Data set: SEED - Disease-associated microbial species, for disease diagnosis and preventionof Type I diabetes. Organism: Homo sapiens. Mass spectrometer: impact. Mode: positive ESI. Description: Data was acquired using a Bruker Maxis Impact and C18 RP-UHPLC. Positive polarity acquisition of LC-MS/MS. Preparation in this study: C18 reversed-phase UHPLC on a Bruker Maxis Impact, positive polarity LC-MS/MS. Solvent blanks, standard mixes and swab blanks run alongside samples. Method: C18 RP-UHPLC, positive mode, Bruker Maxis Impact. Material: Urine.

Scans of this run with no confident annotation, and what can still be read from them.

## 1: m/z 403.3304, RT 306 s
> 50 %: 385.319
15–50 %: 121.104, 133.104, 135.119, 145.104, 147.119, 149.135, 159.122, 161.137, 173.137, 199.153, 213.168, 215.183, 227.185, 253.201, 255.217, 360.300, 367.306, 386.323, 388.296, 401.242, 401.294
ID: Precursor loses H2O to 385.319, 2 H2O to 367.306. No formula scored well. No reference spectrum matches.

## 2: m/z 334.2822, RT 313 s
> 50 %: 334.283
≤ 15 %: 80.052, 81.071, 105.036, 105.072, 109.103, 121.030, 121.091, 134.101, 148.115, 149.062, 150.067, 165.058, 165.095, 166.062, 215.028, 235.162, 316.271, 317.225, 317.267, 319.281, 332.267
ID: Precursor loses H2O to 316.271. Fragments with one fitting formula: 109.103 C8H13+, 81.071 C6H9+. No formula scored well. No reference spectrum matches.

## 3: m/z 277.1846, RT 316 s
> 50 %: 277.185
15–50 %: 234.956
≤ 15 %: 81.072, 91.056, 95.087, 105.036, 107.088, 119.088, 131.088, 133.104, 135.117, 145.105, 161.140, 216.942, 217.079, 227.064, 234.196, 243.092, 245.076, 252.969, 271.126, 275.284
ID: Fragments with one fitting formula: 161.140 C6H17N4O+, 95.087 C7H11+, 81.072 C6H9+. No formula scored well. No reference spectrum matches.

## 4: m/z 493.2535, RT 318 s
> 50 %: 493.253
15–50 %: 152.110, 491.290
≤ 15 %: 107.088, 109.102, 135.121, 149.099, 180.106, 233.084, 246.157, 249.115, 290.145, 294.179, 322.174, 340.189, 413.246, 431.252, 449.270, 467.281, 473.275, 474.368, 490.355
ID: Fragments with one fitting formula: 109.102 C8H13+. No formula scored well. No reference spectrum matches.

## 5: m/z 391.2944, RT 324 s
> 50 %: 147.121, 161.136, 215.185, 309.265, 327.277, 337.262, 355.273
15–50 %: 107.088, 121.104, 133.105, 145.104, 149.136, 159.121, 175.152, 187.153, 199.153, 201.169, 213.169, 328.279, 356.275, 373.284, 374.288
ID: Precursor loses H2O to 373.284, 2 H2O to 355.273, 3 H2O to 337.262, CH2O2 + H2O to 327.277. No formula scored well. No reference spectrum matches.

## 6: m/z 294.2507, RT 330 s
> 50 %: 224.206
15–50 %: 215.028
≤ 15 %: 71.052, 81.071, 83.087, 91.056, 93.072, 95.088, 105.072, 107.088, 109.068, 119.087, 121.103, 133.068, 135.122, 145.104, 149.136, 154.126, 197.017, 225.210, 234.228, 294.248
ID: Fragments with one fitting formula: 93.072 C7H9+, 83.087 C6H11+, 81.071 C6H9+. No formula scored well. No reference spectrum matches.

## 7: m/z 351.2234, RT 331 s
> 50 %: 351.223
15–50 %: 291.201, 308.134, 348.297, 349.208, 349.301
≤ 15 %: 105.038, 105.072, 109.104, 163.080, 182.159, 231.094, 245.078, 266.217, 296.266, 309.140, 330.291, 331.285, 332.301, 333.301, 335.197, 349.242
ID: Precursor loses C2H4O2 to 291.201. No formula scored well. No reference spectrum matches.

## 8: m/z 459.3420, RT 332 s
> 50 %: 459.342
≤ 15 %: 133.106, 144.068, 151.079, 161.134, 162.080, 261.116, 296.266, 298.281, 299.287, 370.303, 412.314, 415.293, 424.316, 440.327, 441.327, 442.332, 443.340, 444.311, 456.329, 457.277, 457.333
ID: No formula scored well. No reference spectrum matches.

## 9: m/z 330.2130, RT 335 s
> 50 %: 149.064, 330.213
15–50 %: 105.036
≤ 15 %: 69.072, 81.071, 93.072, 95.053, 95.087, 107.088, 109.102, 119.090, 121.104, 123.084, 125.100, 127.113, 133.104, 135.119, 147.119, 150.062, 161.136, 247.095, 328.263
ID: Fragments with one fitting formula: 109.102 C8H13+, 95.087 C7H11+. No formula scored well. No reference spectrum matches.

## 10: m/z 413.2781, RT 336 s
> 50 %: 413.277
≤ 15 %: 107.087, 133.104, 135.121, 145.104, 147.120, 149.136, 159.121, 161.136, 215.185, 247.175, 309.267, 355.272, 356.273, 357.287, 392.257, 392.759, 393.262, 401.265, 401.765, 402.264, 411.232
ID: Fragments with one fitting formula: 107.087 C8H11+. No formula scored well. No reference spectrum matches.

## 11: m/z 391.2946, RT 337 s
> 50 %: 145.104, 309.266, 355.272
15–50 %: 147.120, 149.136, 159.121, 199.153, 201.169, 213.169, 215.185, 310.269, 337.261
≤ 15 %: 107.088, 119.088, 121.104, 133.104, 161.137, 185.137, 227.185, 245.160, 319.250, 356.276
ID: Precursor loses 2 H2O to 355.272, 3 H2O to 337.261. No formula scored well. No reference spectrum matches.

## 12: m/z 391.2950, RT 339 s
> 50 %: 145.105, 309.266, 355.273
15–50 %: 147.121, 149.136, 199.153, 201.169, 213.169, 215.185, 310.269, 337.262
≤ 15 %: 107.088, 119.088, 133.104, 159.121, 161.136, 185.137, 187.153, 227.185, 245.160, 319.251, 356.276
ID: Precursor loses 2 H2O to 355.273, 3 H2O to 337.262. No formula scored well. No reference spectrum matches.

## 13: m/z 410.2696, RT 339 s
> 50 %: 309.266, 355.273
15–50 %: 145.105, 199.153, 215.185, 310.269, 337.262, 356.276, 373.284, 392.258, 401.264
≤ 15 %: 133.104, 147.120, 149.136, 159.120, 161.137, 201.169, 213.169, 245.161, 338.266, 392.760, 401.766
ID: Precursor loses H2O to 392.258. No formula scored well. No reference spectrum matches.

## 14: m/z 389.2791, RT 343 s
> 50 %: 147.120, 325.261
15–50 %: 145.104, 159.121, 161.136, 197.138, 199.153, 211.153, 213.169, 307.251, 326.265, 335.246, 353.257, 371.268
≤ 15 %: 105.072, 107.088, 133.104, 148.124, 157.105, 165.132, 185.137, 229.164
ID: Precursor loses H2O to 371.268, 2 H2O to 353.257, 3 H2O to 335.246, CH2O2 + H2O to 325.261. No formula scored well. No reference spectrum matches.

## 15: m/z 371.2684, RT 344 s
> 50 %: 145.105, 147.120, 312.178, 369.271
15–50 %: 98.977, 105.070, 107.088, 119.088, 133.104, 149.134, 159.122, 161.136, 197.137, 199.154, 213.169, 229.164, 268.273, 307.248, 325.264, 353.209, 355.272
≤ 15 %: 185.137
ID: Precursor loses CH2O2 to 325.264. Fragments with one fitting formula: 149.134 C11H17+. No formula scored well. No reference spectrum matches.

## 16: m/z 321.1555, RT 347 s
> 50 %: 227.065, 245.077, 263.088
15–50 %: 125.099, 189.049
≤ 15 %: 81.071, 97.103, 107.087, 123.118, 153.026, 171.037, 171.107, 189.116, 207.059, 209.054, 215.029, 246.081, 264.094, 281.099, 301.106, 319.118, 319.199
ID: Fragments with one fitting formula: 123.118 C9H15+, 107.087 C8H11+, 97.103 C7H13+. No formula scored well. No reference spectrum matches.

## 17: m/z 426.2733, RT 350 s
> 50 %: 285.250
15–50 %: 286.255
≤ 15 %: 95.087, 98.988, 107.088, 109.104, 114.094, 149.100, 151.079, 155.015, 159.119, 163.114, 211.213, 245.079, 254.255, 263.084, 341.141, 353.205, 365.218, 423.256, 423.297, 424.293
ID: Precursor loses C2H8NO4P to 285.250. Fragments with one fitting formula: 95.087 C7H11+. No formula scored well. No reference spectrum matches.

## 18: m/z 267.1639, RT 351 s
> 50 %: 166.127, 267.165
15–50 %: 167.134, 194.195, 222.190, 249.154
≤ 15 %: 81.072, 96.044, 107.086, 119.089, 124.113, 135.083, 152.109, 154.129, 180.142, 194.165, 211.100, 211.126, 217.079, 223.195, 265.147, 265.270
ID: Precursor loses H2O to 249.154. Fragments with one fitting formula: 124.113 C8H14N+. No formula scored well. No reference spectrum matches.

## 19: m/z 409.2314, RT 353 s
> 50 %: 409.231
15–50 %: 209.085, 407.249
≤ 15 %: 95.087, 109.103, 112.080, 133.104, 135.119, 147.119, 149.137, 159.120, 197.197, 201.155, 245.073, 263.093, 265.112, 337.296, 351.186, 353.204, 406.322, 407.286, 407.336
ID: Fragments with one fitting formula: 135.119 C10H15+, 95.087 C7H11+. No formula scored well. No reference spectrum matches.

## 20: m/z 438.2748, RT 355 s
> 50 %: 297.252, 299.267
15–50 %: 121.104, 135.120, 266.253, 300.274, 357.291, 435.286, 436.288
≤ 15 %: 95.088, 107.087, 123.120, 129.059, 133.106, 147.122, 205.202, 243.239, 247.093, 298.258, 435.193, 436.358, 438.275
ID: Fragments with one fitting formula: 107.087 C8H11+. No formula scored well. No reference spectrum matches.

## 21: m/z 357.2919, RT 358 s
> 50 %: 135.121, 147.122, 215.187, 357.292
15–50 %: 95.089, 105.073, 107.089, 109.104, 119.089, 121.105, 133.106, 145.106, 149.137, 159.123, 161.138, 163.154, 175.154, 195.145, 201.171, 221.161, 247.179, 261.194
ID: Fragments with one fitting formula: 163.154 C6H19N4O+. No formula scored well. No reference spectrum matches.

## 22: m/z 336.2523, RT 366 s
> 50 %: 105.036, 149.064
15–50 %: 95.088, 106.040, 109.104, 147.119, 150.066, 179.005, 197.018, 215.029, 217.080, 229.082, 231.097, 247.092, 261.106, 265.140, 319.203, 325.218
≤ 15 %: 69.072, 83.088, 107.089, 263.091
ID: Best ion formula, uncertain: C20H34NO3+. This scan alone may not settle the call. Some main peaks are unassigned, so the spectrum may be mixed.
